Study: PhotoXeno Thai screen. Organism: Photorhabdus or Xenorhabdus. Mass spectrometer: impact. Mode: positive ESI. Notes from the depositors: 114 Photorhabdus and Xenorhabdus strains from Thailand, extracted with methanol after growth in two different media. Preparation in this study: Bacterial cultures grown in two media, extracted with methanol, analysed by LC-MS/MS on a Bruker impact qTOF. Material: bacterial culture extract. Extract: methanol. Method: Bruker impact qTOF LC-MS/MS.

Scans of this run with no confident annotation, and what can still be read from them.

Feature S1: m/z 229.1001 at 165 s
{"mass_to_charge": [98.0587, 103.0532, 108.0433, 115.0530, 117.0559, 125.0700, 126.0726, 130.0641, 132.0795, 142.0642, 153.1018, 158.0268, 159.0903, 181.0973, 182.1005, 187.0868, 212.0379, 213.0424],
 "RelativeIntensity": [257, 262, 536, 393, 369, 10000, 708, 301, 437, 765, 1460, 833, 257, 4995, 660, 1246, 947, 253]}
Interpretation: Tentatively cyclo(methionylpropyl), CSCCC1NC(=O)C2CCCN2C1=O or a related isomer (C10H16N2O2S, [M+H]+).
Assigned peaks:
- m/z 187.0868 C8H15N2OS+ loss of C2H2O
- m/z 181.0973 C9H13N2O2+ loss of CH4S
- m/z 158.0268 C6H8NO2S+ loss of C4H9N
- m/z 153.1018 C8H13N2O+ loss of C2H4OS
- m/z 142.0642 C10H8N+ loss of H9NO2S
- m/z 132.0795 C9H10N+ loss of CH7NO2S
- m/z 125.0700 C6H9N2O+
- m/z 108.0433 C6H6NO+
Structure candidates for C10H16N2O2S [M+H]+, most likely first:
- 0.51 cyclo(methionylpropyl), CSCCC1NC(=O)C2CCCN2C1=O
- 0.49 not listed

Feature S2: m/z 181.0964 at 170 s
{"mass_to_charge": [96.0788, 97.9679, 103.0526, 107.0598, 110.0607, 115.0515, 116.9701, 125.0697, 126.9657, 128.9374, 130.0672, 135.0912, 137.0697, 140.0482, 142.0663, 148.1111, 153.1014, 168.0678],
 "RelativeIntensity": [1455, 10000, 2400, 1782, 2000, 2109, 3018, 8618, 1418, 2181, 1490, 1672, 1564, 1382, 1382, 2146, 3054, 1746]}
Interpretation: Tentative composition C9H13N2O2+. Possibly formed in the source. Some main peaks are unassigned, so the spectrum may be mixed.

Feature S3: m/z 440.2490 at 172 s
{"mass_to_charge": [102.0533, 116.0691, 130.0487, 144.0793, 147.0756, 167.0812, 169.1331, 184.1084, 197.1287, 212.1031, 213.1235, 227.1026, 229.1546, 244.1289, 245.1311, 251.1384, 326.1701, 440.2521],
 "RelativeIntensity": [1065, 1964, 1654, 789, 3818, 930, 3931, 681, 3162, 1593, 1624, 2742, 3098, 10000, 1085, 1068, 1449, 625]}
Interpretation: Likely formula C20H33N5O6 ([M+H]+, ion C20H34N5O6+). This scan alone may not settle the call.
Assigned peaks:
- m/z 440.2521 precursor
- m/z 326.1701 C15H24N3O5+
- m/z 169.1331 C9H17N2O+
- m/z 167.0812 C8H11N2O2+
- m/z 147.0756 C5H11N2O3+
- m/z 144.0793 C10H10N+
- m/z 130.0487 C5H8NO3+
- m/z 116.0691 C5H10NO2+
- m/z 102.0533 C4H8NO2+

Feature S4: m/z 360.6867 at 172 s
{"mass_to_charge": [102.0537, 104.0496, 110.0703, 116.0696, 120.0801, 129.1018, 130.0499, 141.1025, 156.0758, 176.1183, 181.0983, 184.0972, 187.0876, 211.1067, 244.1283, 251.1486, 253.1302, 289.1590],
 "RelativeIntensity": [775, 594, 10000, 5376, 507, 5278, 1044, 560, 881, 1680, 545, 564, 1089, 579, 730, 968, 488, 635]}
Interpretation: Low-mass fragments fit 116.0696 C5H10NO2+, 102.0537 C4H8NO2+.

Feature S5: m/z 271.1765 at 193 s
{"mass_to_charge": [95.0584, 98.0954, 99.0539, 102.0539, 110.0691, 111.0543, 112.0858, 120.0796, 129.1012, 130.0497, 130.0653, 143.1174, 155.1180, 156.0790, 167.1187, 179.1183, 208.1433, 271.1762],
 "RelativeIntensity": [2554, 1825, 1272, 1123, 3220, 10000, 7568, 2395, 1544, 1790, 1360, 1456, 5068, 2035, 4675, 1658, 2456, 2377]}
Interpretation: Low-mass fragments fit 102.0539 C4H8NO2+, 98.0954 C6H12N+. Candidate ion formulas, none certain: C17H23N2O+ (score 0.50, explains 76%); C12H23N4O3+ (score 0.38, explains 93%).

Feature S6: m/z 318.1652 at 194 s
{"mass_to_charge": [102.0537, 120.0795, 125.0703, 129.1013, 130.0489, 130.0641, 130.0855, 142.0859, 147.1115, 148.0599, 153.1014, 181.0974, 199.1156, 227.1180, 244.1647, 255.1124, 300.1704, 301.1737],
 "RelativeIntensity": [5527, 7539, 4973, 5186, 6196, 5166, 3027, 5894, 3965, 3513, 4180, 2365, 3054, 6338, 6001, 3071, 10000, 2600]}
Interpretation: Tentative composition C13H24N3O6+.
Assigned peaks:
- m/z 244.1647 C11H22N3O3+ loss of C2H2O3
- m/z 181.0974 C9H13N2O2+
- m/z 153.1014 C8H13N2O+
- m/z 148.0599 C5H10NO4+
- m/z 147.1115 C6H15N2O2+
- m/z 142.0859 C7H12NO2+
- m/z 130.0855 C6H12NO2+
- m/z 130.0641 C9H8N+
- m/z 130.0489 C5H8NO3+
- m/z 129.1013 C6H13N2O+
- m/z 125.0703 C6H9N2O+
- m/z 102.0537 C4H8NO2+

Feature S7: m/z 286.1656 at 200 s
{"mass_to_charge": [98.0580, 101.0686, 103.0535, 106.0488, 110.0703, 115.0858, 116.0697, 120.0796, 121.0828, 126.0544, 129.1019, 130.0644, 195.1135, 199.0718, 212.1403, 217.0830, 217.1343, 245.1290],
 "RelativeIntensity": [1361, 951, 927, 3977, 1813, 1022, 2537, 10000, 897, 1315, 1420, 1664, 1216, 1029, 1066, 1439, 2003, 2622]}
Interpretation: Low-mass fragments fit 116.0697 C5H10NO2+, 115.0858 C5H11N2O+, 106.0488 C3H8NO3+, 101.0686 C4H9N2O+.

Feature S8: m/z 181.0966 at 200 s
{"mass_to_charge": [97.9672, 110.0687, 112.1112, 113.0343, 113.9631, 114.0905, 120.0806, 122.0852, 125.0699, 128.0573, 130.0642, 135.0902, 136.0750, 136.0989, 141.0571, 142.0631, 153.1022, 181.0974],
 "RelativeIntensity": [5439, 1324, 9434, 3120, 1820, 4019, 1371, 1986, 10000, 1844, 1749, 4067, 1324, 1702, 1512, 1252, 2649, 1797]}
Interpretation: Tentative composition C9H13N2O2+.
Assigned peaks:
- m/z 181.0974 precursor
- m/z 153.1022 C8H13N2O+ loss of CO
- m/z 136.0750 C8H10NO+ loss of CH3NO
- m/z 135.0902 C8H11N2+ loss of CH2O2
- m/z 125.0699 C6H9N2O+ loss of C3H4O
- m/z 114.0905 C6H12NO+ loss of C3HNO
- m/z 113.0343 C4H5N2O2+ loss of C5H8

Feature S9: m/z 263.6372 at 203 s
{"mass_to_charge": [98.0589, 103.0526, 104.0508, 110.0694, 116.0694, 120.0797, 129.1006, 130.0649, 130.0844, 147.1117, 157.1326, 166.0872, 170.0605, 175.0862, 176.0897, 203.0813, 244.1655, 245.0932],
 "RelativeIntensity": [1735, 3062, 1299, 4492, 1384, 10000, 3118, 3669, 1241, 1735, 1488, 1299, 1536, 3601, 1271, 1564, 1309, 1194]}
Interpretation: Not annotated.

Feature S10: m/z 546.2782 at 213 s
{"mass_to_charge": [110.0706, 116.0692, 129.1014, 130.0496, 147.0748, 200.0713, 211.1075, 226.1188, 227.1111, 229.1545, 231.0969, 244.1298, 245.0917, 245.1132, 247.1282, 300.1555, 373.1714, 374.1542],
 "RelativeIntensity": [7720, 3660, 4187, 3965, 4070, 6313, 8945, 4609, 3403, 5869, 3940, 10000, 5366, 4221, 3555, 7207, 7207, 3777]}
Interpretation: Likely formula C23H39N5O10 ([M+H]+, ion C23H40N5O10+). This scan alone may not settle the call.
Assigned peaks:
- m/z 231.0969 C9H15N2O5+
- m/z 211.1075 C10H15N2O3+
- m/z 200.0713 C12H10NO2+
- m/z 147.0748 C5H11N2O3+
- m/z 130.0496 C5H8NO3+
- m/z 129.1014 C6H13N2O+
- m/z 116.0692 C5H10NO2+
- m/z 110.0706 C5H8N3+

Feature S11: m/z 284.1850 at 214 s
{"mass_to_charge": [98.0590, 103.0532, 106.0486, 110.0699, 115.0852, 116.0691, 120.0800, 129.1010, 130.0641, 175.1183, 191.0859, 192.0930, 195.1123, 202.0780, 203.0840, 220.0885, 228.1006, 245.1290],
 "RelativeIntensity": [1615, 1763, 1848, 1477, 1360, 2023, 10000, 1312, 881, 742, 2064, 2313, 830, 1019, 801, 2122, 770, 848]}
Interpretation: Low-mass fragments fit 116.0691 C5H10NO2+, 106.0486 C3H8NO3+. Candidate ion formulas, none certain: C15H26NO4+ (score 0.31, explains 50%).

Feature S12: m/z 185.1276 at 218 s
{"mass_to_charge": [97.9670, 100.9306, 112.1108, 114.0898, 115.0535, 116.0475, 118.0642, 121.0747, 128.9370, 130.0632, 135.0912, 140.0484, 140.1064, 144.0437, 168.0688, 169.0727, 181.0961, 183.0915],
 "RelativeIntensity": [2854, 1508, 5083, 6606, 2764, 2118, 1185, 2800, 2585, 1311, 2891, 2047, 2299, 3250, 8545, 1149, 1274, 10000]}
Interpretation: Tentative composition C9H17N2O2+. Some main peaks are unassigned, so the spectrum may be mixed.

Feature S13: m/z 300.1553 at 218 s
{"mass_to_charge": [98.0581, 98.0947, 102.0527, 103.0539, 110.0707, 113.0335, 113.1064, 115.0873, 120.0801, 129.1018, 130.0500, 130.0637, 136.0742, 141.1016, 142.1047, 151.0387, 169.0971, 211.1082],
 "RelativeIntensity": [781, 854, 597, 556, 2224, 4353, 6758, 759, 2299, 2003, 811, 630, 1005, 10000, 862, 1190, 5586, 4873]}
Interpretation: Low-mass fragments fit 115.0873 C5H11N2O+, 113.1064 C6H13N2+, 102.0527 C4H8NO2+, 98.0947 C6H12N+.

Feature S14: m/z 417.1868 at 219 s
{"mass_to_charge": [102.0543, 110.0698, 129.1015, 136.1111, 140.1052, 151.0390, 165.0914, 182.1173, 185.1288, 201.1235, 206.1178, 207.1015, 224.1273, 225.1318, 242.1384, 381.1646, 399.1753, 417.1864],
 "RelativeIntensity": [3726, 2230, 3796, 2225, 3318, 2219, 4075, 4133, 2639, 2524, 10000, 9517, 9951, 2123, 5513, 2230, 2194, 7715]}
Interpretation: Tentative composition C18H29N2O9+. This scan alone may not settle the call.
Assigned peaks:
- m/z 417.1864 precursor
- m/z 399.1753 C18H27N2O8+ loss of H2O
- m/z 381.1646 C18H25N2O7+ loss of 2 H2O
- m/z 242.1384 C12H20NO4+
- m/z 224.1273 C12H18NO3+
- m/z 207.1015 C12H15O3+
- m/z 206.1178 C12H16NO2+
- m/z 185.1288 C9H17N2O2+
- m/z 182.1173 C10H16NO2+
- m/z 165.0914 C10H13O2+
- m/z 151.0390 C8H7O3+
- m/z 140.1052 C8H14NO+
- m/z 136.1111 C9H14N+
- m/z 129.1015 C6H13N2O+
- m/z 102.0543 C4H8NO2+

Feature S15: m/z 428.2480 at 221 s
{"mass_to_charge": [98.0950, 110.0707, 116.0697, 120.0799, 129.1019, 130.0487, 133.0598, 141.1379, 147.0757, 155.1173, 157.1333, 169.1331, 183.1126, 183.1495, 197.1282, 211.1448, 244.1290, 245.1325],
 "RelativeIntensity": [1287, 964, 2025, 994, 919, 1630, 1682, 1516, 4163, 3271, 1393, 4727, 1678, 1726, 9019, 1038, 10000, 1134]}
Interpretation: Likely formula C19H33N5O6 ([M+H]+, ion C19H34N5O6+).
Assigned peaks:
- m/z 244.1290 C10H18N3O4+
- m/z 197.1282 C10H17N2O2+
- m/z 183.1495 C10H19N2O+
- m/z 183.1126 C9H15N2O2+
- m/z 169.1331 C9H17N2O+
- m/z 157.1333 C8H17N2O+
- m/z 155.1173 C8H15N2O+
- m/z 147.0757 C5H11N2O3+
- m/z 141.1379 C8H17N2+
- m/z 133.0598 C4H9N2O3+
- m/z 130.0487 C5H8NO3+
- m/z 129.1019 C6H13N2O+
- m/z 116.0697 C5H10NO2+
- m/z 110.0707 C5H8N3+
- m/z 98.0950 C6H12N+

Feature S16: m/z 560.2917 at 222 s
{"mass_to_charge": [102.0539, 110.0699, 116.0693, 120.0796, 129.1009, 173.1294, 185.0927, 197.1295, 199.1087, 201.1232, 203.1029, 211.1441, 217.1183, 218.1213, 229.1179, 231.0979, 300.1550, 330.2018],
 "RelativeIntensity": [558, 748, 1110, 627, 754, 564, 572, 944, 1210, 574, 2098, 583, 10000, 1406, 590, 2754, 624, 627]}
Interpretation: Likely formula C24H41N5O10 ([M+H]+, ion C24H42N5O10+). This scan alone may not settle the call.
Assigned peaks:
- m/z 201.1232 C9H17N2O3+
- m/z 197.1295 C15H17+
- m/z 173.1294 C13H17+
- m/z 129.1009 C6H13N2O+
- m/z 116.0693 C5H10NO2+
- m/z 110.0699 C5H8N3+
- m/z 102.0539 C4H8NO2+
Structure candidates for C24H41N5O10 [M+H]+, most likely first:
- 0.11 CCC(C)C(NC(=O)C(CCC(=O)O)NC(=O)C(N)C(C)O)C(=O)N1CCCC1C(=O)NC(C(=O)O)C(C)O (in silico)
- 0.07 CC(C)CC(NC(=O)C(CCC(=O)O)NC(=O)C(N)C(C)O)C(=O)N1CCCC1C(=O)NC(C(=O)O)C(C)O (in silico)
- 0.82 not listed

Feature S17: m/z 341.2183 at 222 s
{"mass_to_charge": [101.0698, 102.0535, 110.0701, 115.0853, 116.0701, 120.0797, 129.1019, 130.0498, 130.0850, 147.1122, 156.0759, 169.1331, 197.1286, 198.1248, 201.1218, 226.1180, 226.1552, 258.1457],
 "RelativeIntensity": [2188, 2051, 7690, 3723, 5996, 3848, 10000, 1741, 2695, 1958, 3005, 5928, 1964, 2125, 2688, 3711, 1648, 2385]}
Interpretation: Tentative composition C16H29N4O4+.
Assigned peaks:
- m/z 226.1552 C11H20N3O2+
- m/z 226.1180 C10H16N3O3+
- m/z 201.1218 C9H17N2O3+
- m/z 198.1248 C14H16N+
- m/z 197.1286 C10H17N2O2+
- m/z 169.1331 C9H17N2O+
- m/z 156.0759 C6H10N3O2+
- m/z 147.1122 C6H15N2O2+
- m/z 130.0850 C6H12NO2+
- m/z 130.0498 C5H8NO3+
- m/z 129.1019 C6H13N2O+
- m/z 116.0701 C5H10NO2+
- m/z 115.0853 C5H11N2O+
- m/z 110.0701 C5H8N3+
- m/z 102.0535 C4H8NO2+
- m/z 101.0698 C4H9N2O+
Structure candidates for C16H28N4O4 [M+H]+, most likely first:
- 0.20 Pro-Lys-Pro, NCCCCC(NC(=O)C1CCCN1)C(=O)N1CCCC1C(=O)O
- 0.04 prolylprolyllysine, NCCCCC(NC(=O)C1CCCN1C(=O)C1CCCN1)C(=O)O
- 0.76 not listed

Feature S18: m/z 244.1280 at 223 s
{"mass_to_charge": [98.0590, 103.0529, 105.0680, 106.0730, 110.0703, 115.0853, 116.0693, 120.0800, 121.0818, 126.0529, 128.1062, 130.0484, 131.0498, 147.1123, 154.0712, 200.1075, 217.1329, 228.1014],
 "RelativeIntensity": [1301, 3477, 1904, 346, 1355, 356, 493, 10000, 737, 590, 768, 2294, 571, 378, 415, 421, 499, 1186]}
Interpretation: Tentative composition C10H18N3O4+.
Assigned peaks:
- m/z 130.0484 C5H8NO3+
- m/z 128.1062 C7H14NO+
- m/z 126.0529 C6H8NO2+
- m/z 116.0693 C5H10NO2+
- m/z 110.0703 C5H8N3+
- m/z 105.0680 C8H9+
- m/z 103.0529 C8H7+
- m/z 98.0590 C5H8NO+

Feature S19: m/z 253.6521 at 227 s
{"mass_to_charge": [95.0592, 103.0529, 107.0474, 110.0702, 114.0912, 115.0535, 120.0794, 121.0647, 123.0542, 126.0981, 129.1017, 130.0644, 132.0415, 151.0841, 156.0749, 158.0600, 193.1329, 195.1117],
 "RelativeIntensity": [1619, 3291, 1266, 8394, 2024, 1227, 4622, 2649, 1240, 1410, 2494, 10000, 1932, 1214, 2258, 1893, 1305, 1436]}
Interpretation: Not annotated.

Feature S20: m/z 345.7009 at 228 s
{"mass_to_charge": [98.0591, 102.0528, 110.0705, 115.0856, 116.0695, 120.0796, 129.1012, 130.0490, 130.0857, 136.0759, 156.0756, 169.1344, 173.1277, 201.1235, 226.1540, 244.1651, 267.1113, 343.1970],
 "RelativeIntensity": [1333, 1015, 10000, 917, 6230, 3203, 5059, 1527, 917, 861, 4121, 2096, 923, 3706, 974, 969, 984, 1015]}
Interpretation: Low-mass fragments fit 116.0695 C5H10NO2+, 115.0856 C5H11N2O+, 102.0528 C4H8NO2+.

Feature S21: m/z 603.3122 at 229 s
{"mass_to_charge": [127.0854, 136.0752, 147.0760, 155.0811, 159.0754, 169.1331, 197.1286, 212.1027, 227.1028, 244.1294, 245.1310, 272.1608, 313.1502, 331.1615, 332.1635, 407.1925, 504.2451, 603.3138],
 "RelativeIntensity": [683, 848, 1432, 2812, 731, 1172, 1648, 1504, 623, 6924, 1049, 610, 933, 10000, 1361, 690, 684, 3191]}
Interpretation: Likely formula C29H42N6O8 ([M+H]+, ion C29H43N6O8+).
Assigned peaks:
- m/z 603.3138 precursor
- m/z 504.2451 C24H34N5O7+ loss of C5H9NO
- m/z 212.1027 C9H14N3O3+
- m/z 197.1286 C10H17N2O2+
- m/z 169.1331 C9H17N2O+
- m/z 159.0754 C6H11N2O3+
- m/z 155.0811 C7H11N2O2+
- m/z 147.0760 C5H11N2O3+
- m/z 136.0752 C8H10NO+
- m/z 127.0854 C6H11N2O+
Structure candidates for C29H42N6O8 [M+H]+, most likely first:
- 0.43 CC(C)C(N)C(=O)N1CCCC1C(=O)NC(Cc1ccc(O)cc1)C(=O)N1CCCC1C(=O)NC(CCC(N)=O)C(=O)O
- 0.57 not listed

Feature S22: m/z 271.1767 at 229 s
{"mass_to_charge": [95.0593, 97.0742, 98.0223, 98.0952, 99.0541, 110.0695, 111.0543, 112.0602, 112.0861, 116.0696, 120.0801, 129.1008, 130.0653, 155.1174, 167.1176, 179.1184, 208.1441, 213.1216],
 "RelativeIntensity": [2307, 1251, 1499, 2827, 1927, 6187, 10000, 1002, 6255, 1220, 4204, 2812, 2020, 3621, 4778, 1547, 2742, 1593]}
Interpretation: Low-mass fragments fit 116.0696 C5H10NO2+, 98.0952 C6H12N+.

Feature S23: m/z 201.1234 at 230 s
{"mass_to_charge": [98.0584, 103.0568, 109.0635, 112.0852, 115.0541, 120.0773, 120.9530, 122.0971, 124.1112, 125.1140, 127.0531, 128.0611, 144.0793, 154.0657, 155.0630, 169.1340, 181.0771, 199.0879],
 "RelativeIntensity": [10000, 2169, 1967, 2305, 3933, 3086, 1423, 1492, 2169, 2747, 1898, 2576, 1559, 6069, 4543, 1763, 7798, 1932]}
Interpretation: Low-mass fragments fit 122.0971 C8H12N+.

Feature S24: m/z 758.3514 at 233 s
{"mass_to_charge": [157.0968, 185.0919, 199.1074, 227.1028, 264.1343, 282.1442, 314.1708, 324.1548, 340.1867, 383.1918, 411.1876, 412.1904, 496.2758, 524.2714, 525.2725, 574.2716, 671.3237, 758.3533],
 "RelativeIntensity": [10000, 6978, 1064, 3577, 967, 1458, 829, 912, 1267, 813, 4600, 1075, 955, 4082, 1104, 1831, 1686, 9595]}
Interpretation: Tentative composition C32H52N7O14+.
Assigned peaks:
- m/z 758.3533 precursor
- m/z 671.3237 C29H47N6O12+ loss of C3H5NO2
- m/z 199.1074 C9H15N2O3+
- m/z 185.0919 C8H13N2O3+
- m/z 157.0968 C7H13N2O2+

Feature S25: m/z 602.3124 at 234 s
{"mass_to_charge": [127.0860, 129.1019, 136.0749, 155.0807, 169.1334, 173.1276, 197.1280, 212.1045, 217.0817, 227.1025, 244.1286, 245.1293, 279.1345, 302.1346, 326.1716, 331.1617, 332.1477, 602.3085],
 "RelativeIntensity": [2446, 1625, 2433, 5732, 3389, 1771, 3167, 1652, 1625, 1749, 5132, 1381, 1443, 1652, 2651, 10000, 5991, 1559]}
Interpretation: Not annotated.
